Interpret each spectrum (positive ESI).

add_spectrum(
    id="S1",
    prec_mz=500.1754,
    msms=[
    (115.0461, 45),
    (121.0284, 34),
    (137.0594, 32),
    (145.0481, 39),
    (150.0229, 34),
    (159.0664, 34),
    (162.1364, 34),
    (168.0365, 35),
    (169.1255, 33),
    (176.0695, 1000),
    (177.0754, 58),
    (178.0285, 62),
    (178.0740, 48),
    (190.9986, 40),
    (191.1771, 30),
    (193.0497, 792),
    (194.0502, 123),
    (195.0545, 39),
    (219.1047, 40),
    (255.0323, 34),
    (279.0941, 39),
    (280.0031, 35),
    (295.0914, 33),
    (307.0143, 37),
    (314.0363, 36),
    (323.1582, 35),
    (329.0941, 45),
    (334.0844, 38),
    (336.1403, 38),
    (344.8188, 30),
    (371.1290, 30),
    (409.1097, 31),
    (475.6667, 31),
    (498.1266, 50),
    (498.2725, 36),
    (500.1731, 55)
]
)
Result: Best ion formula, uncertain: C22H30NO12+. This ion alone may not settle the call. Retention time: 1.7 min.
Peak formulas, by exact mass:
176.0695 C10H10NO2+
193.0497 C10H9O4+
500.1731 precursor

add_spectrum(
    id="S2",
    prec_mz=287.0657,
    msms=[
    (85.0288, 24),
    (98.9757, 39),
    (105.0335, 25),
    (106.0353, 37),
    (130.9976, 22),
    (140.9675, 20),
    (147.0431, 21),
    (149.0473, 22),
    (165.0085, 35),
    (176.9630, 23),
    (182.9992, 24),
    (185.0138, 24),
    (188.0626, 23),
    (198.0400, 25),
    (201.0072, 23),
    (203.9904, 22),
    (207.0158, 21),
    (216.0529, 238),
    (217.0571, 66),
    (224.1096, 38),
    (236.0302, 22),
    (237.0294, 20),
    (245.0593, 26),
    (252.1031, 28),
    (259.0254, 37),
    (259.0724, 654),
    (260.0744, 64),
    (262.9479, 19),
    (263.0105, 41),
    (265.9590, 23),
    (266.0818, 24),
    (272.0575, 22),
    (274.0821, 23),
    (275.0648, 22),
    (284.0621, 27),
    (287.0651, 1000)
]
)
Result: Best ion formula, uncertain: C14H16KO4+. This ion alone may not settle the call. Retention time: 3.0 min.
Peak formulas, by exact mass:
165.0085 C10H6K+ (C4H10O4 lost)
259.0724 C13H16KO3+ (CO lost)
287.0651 precursor

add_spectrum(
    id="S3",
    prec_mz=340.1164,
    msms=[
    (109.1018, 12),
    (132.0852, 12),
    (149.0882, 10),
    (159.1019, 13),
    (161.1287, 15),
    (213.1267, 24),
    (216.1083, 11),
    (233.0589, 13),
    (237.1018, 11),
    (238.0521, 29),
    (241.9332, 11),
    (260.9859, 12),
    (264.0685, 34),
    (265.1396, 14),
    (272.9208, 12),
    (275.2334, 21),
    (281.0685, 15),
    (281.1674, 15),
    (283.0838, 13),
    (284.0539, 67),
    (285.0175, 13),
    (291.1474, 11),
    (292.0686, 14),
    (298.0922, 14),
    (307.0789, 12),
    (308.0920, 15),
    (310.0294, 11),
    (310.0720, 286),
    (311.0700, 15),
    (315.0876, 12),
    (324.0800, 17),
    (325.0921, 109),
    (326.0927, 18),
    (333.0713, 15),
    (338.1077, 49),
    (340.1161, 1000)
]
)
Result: Best ion formula, uncertain: C17H19NNaO5+. Retention time: 6.0 min.

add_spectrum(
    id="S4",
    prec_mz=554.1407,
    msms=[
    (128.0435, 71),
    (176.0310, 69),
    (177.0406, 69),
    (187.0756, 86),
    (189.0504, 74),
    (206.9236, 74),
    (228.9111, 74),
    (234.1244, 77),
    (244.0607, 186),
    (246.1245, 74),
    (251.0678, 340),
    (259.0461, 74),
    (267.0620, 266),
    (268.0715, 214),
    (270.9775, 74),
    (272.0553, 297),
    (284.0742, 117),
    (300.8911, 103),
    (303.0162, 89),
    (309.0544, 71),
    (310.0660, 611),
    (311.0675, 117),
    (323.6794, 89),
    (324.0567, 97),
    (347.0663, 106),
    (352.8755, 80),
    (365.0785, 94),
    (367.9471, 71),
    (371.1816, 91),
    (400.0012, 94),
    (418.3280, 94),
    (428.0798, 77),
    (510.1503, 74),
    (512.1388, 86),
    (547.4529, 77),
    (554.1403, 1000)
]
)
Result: Best ion formula, uncertain: C29H25NNaO9+. This ion alone may not settle the call. Retention time: 6.4 min.
Peak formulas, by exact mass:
176.0310 C7H7NNaO3+
187.0756 C12H11O2+
189.0504 C9H10NaO3+
234.1244 C15H17NNa+
244.0607 C13H10NO4+
268.0715 C17H11NNaO+
272.0553 C14H10NO5+
310.0660 C15H13NNaO5+
510.1503 C28H25NNaO7+ (CO2 lost)
554.1403 precursor

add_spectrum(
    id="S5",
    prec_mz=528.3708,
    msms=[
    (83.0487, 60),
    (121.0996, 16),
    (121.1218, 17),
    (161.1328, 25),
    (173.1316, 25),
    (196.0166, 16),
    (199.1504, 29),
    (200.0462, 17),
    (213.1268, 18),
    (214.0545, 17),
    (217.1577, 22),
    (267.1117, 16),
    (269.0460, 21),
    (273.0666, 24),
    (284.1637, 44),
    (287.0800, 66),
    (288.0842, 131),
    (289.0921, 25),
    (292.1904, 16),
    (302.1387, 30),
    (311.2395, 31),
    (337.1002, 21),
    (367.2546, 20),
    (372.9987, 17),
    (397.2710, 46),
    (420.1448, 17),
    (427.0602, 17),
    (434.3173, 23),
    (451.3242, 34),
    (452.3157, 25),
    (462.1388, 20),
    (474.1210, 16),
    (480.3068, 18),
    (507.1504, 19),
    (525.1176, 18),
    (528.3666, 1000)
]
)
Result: By mass alone: 173.1316 C13H17+, 161.1328 C12H17+. Candidate ion formulas, none certain: C29H54NO5S+, score 0.32. Retention time: 6.5 min.

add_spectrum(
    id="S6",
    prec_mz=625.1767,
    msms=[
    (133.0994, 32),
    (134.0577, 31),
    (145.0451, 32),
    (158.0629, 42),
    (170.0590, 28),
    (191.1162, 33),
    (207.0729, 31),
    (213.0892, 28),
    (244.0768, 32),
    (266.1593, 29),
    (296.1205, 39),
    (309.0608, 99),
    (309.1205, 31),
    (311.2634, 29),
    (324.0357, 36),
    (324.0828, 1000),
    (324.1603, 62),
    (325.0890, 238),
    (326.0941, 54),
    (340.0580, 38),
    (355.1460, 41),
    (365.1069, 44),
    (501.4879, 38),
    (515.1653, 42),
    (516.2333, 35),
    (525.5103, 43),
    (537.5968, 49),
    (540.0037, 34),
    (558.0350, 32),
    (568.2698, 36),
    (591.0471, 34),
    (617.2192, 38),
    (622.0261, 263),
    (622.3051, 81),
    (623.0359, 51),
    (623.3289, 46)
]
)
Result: Likely formula C16H15NO5 ([2M+Na]+, ion C32H30N2NaO10+). Likely class: Quinolines and derivatives. This ion alone may not settle the call. Retention time: 4.4 min.
Peak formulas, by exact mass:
365.1069 C18H18N2NaO5+

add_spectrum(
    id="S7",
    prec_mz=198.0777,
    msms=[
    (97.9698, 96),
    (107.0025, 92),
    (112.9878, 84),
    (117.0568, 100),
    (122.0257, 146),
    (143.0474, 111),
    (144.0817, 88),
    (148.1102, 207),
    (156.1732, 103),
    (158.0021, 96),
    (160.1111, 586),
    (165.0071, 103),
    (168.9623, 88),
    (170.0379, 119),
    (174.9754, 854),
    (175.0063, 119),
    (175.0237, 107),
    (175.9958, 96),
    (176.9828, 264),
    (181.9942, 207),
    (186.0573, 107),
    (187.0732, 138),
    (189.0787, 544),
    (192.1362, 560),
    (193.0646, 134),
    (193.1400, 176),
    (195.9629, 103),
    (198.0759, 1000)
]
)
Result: No confident match or formula. Retention time: 4.4 min.

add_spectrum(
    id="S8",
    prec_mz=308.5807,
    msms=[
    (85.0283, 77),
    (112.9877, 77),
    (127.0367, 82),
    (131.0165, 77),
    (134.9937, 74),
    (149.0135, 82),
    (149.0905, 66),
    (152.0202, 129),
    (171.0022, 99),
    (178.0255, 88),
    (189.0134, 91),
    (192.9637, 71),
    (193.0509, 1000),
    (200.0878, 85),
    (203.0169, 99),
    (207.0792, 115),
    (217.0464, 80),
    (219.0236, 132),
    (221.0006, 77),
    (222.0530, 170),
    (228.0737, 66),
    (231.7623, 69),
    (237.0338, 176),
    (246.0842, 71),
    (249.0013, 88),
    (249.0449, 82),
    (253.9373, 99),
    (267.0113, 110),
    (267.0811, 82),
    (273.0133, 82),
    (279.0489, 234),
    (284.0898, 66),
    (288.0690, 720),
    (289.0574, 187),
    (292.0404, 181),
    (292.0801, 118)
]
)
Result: By mass alone: 85.0283 C4H5O2+. Retention time: 2.2 min.

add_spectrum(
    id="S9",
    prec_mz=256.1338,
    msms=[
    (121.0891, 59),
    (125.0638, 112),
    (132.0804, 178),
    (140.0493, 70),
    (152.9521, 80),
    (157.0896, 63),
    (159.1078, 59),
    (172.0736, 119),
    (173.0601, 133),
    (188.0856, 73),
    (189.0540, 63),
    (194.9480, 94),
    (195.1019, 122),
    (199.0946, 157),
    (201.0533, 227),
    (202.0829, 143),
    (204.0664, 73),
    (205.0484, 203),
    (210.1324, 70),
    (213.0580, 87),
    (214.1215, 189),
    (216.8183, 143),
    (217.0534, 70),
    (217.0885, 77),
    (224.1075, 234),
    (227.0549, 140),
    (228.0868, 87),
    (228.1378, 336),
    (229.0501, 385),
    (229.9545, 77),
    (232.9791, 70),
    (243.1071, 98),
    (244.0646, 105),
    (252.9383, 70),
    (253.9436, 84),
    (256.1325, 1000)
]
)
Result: Best ion formula, uncertain: C16H18NO2+. Retention time: 6.5 min.

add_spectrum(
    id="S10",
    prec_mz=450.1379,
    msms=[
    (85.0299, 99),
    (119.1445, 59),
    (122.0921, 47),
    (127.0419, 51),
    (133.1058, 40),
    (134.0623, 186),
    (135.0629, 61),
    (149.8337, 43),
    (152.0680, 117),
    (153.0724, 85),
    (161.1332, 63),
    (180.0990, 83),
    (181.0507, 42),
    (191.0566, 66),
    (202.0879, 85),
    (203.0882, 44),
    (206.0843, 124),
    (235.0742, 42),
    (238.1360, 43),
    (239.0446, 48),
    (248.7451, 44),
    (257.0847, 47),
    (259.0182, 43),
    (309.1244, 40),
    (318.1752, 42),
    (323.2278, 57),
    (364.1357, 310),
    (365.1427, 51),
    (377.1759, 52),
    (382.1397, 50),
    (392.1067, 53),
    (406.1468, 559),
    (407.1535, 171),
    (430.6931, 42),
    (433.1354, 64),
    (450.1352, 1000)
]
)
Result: Losses from the precursor: CO2 to 406.1468, C3H2O3 to 364.1357. Retention time: 2.3 min.

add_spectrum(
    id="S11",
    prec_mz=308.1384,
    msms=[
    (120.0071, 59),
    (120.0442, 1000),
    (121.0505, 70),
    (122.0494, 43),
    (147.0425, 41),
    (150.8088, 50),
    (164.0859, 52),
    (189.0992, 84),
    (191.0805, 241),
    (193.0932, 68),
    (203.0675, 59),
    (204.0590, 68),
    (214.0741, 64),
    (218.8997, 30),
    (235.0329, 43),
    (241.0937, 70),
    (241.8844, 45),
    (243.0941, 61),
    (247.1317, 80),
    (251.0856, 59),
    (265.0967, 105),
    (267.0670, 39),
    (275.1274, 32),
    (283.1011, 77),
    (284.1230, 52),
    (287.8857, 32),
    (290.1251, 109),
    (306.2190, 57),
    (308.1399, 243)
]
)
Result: Likely formula C18H17N3O2 ([M+H]+, ion C18H18N3O2+). This scan alone may not settle the call. Retention time: 3.8 min.
Peak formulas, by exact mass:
120.0442 C7H6NO+ (C11H12N2O lost)
147.0425 C9H7O2+ (C9H11N3 lost)
191.0805 C10H11N2O2+ (C8H7N lost)
265.0967 C16H13N2O2+ (C2H5N lost)
290.1251 C18H16N3O+ (H2O lost)
308.1399 precursor

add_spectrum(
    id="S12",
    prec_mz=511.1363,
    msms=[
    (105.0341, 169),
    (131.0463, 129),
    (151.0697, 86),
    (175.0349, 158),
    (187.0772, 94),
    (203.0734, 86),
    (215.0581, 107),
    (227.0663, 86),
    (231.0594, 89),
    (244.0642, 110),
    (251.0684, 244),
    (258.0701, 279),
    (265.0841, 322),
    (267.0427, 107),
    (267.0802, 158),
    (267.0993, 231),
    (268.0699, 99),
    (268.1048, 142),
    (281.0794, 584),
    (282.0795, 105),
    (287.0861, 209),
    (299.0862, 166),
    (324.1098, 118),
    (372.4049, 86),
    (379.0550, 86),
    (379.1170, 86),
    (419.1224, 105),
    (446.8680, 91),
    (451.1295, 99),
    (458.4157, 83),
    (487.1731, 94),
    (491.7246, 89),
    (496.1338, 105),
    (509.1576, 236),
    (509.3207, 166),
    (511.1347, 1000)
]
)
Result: Likely formula C28H24O8 ([M+Na]+, ion C28H24NaO8+). Likely class: Coumarins and derivatives. This ion alone may not settle the call. Retention time: 6.4 min.
Peak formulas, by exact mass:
105.0341 C7H5O+
131.0463 C7H8NaO+
175.0349 C8H8NaO3+
227.0663 C12H12NaO3+
299.0862 C15H16NaO5+
379.0550 C22H12NaO5+ (C6H12O3 lost)
379.1170 C22H19O6+ (C6H5NaO2 lost)
511.1347 precursor

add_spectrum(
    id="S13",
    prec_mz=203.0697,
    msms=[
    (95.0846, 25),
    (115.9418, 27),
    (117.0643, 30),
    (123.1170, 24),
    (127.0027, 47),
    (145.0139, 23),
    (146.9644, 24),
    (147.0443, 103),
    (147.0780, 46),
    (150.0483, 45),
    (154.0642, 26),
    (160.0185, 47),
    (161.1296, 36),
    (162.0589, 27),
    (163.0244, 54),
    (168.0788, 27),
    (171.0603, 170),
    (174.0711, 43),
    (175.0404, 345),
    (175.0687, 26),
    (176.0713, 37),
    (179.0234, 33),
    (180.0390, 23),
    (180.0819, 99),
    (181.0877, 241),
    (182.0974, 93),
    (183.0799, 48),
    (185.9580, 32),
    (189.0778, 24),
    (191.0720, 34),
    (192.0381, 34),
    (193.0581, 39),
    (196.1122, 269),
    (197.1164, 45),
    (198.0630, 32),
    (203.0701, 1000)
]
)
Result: Ion formula C12H11O3+; adduct and structure open. This scan alone may not settle the call. Retention time: 5.8 min.

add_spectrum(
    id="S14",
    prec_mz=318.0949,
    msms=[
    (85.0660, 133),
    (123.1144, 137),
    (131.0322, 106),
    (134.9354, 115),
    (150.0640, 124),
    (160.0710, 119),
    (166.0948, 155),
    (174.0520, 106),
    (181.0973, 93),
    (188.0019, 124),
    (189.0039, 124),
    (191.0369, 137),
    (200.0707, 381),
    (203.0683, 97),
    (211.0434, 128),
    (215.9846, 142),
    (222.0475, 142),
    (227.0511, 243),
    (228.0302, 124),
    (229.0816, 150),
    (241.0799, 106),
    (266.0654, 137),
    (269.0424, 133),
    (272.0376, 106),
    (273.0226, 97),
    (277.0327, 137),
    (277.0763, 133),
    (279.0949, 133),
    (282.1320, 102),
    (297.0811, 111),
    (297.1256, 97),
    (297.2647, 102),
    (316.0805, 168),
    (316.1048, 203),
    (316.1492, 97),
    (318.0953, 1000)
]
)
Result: Best ion formula, uncertain: C14H17NNaO6+. This ion alone may not settle the call. Retention time: 2.8 min.

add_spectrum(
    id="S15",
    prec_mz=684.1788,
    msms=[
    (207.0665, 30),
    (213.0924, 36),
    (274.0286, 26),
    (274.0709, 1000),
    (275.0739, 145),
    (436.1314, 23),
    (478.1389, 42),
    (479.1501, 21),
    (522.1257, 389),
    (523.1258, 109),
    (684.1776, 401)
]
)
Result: Losses from the precursor: C6H10O5 to 522.1257. Candidate ion formulas, none certain: C29H34NO18+, score 0.35. Retention time: 2.8 min.

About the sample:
Organism: Citrus sinensis
Acquired on: maXis 4G
Preparation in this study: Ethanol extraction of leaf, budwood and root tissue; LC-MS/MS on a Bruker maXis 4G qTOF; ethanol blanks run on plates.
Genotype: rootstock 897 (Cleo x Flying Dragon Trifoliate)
Strain: Ruby Red scion
Extract: ethanol
Material: Roots
Setting: orchard grove
Disease rating: 2.5
Dataset: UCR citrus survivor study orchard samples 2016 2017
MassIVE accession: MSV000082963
